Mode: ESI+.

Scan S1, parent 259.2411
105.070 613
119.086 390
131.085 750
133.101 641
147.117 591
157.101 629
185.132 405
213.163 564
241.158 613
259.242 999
Best ion formula, uncertain: C19H31+. It comes off at 8.2 min.
Fragment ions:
105.070 C8H9+ loss of C11H22
119.086 C9H11+ loss of C10H20
131.085 C10H11+ loss of C9H20
133.101 C10H13+ loss of C9H18
147.117 C11H15+ loss of C8H16
259.242 precursor
Ranked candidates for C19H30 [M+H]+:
19% CC12CCCC1C1CCC3CCC=CC3(C)C1CC2
17% CC12CCCC1C1CCC3=CCCCC3(C)C1CC2
11% androst-16-ene, CC12C=CCC1C1CCC3CCCCC3(C)C1CC2
53% not listed

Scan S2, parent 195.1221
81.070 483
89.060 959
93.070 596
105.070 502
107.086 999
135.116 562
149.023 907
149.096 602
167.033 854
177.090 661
Best ion formula, uncertain: C8H19O5+. It comes off at 8.4 min.

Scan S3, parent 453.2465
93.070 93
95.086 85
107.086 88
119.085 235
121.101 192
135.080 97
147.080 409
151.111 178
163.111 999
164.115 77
C24H37O8+; most likely C24H36O8 as [M+H]+. No structure assigned. It comes off at 8.5 min.
Fragment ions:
93.070 C7H9+
95.086 C7H11+
107.086 C8H11+
119.085 C9H11+
121.101 C9H13+
135.080 C9H11O+
147.080 C10H11O+
151.111 C10H15O+
163.111 C11H15O+

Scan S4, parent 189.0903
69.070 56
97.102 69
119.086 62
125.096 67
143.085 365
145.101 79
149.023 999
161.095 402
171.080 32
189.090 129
Composition C12H13O2+; not identified further. Much of the strong signal is not assigned to this ion. It comes off at 8.4 min.

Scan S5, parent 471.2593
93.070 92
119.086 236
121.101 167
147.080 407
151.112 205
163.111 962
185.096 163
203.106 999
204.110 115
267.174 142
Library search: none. Formula: undetermined. Small ions: 151.112 C10H15O+, 121.101 C9H13+, 119.086 C9H11+, 93.070 C7H9+. It comes off at 8.5 min.

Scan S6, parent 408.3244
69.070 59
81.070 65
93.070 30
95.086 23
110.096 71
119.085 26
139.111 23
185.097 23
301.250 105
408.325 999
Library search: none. Formula: undetermined. Small ions: 119.085 C9H11+, 110.096 C7H12N+, 95.086 C7H11+, 93.070 C7H9+, 81.070 C6H9+, 69.070 C5H9+. It comes off at 8.4 min.

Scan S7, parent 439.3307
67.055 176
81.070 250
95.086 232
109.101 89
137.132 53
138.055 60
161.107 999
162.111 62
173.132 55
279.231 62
Best ion formula, uncertain: C28H43N2O2+. It comes off at 8.3 min.
Fragment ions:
67.055 C5H7+
81.070 C6H9+
95.086 C7H11+
109.101 C8H13+
137.132 C10H17+
138.055 C7H8NO2+
161.107 C10H13N2+
173.132 C13H17+
279.231 C18H31O2+ loss of C10H12N2

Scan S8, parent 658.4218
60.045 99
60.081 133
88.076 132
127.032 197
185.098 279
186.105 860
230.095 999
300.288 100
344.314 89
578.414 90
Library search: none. Formula: undetermined. Small ions: 88.076 C4H10NO+, 60.081 C3H10N+, 60.045 C2H6NO+. It comes off at 8.3 min.

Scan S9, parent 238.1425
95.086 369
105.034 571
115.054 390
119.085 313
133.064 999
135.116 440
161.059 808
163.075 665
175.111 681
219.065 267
C13H20NO3+; most likely C13H16O3 as [M+NH4]+. No structure assigned. It comes off at 8.3 min.
Fragment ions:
95.086 C7H11+ loss of C6H9NO3
105.034 C7H5O+ loss of C6H15NO2
115.054 C9H7+ loss of C4H13NO3
119.085 C9H11+ loss of C4H9NO3
133.064 C9H9O+ loss of C4H11NO2
135.116 C10H15+ loss of C3H5NO3
161.059 C10H9O2+ loss of C3H11NO
163.075 C10H11O2+ loss of C3H9NO
175.111 C12H15O+ loss of CH5NO2

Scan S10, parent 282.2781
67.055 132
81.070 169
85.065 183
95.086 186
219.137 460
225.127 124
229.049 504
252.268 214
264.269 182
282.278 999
Best ion formula, uncertain: C18H36NO+. It comes off at 8.2 min.
Fragment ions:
67.055 C5H7+
81.070 C6H9+
85.065 C5H9O+ loss of C13H27N
95.086 C7H11+ loss of C11H25NO
252.268 C17H34N+ loss of CH2O
264.269 C18H34N+ loss of H2O
282.278 precursor

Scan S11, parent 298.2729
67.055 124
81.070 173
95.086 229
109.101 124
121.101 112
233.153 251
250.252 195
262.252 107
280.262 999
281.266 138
Likely the lipid SPB 18:2;O2 (C18H35NO2, [M+H]+). It comes off at 8.3 min.
Fragment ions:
67.055 C5H7+
81.070 C6H9+
95.086 C7H11+
109.101 C8H13+ loss of C10H23NO2
121.101 C9H13+ loss of C9H23NO2
250.252 C17H32N+ loss of CH4O2
262.252 C18H32N+ loss of 2 H2O
280.262 C18H34NO+ loss of H2O

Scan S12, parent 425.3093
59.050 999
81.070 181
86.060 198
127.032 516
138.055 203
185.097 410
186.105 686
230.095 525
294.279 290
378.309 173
Best ion formula, uncertain: C21H45O8+. Another ion of the same compound would help confirm this. It comes off at 8.2 min.

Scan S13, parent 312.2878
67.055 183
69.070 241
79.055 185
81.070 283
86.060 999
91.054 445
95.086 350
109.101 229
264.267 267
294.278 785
A weak lead: SPB 19:2;O2, C19H37NO2, [M+H]+. It comes off at 8.3 min.
Fragment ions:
67.055 C5H7+
69.070 C5H9+
79.055 C6H7+
81.070 C6H9+
86.060 C4H8NO+
91.054 C7H7+
95.086 C7H11+
109.101 C8H13+
264.267 C18H34N+ loss of CH4O2
294.278 C19H36NO+ loss of H2O

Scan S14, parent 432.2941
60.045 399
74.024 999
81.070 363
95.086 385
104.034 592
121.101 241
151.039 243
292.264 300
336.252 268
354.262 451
Likely 4-acetyloxy-2-amino-3,5,14-trihydroxyicos-6-enoic acid, CCCCCCC(O)CCCCCCC=CC(O)C(OC(C)=O)C(O)C(N)C(=O)O or a close isomer (C22H41NO7, [M+H]+). It comes off at 8.3 min.
Fragment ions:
60.045 C2H6NO+
74.024 C2H4NO2+
81.070 C6H9+
95.086 C7H11+
104.034 C3H6NO3+
121.101 C9H13+
151.039 C8H7O3+
292.264 C19H34NO+ loss of C3H8O6
336.252 C20H34NO3+ loss of C2H8O4
354.262 C20H36NO4+ loss of C2H6O3
Ranked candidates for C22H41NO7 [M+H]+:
21% Sphingofungin C, CCCCCCC(O)CCCCCCC=CC(OC(C)=O)C(O)C(O)C(N)C(=O)O
4% 4-acetyloxy-2-amino-3,5,14-trihydroxyicos-6-enoic acid, CCCCCCC(O)CCCCCCC=CC(O)C(OC(C)=O)C(O)C(N)C(=O)O
75% not listed

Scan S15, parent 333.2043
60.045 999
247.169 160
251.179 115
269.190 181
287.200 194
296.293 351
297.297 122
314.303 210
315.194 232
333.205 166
C20H29O4+; most likely C20H28O4 as [M+H]+. No structure assigned. Much of the strong signal is not assigned to this ion. It comes off at 8.2 min.

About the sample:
Listed for the study as a whole: Bacteria, Fungi
Mass spectrometer: Q Exactive Plus
Preparation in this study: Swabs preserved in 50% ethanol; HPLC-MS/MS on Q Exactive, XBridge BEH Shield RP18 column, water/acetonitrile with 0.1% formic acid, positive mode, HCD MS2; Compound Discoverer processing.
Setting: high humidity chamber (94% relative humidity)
Material: building material coupon swab
Study: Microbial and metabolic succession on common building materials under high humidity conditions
